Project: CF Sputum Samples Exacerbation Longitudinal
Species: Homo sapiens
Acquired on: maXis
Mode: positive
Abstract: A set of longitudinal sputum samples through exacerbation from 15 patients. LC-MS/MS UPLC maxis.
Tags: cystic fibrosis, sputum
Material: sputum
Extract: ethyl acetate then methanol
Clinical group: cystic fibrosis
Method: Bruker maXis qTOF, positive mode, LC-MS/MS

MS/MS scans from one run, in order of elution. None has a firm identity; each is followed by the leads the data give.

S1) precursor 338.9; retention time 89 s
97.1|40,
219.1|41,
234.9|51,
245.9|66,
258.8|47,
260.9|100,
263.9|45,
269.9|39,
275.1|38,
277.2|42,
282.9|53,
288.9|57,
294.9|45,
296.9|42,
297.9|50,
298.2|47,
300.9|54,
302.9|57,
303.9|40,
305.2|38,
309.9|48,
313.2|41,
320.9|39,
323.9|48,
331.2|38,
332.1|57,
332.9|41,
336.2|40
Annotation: Reads as inorganic or metal-containing ion. Confidence 0.65.

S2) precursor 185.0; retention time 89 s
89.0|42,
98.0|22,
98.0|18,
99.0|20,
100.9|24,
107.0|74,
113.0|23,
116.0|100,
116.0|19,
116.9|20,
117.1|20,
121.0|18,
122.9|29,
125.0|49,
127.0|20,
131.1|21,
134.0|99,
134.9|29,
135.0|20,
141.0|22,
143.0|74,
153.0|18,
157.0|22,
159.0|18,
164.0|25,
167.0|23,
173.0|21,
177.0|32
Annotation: Reads as inorganic or metal-containing ion. Confidence 0.65.

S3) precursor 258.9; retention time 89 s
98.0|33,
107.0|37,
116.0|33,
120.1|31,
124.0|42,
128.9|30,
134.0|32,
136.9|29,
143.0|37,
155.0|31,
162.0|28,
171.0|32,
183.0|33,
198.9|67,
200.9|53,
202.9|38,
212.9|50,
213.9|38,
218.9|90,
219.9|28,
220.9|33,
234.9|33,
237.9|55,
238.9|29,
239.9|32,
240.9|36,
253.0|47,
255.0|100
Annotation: Reads as inorganic or metal-containing ion. Confidence 0.65.
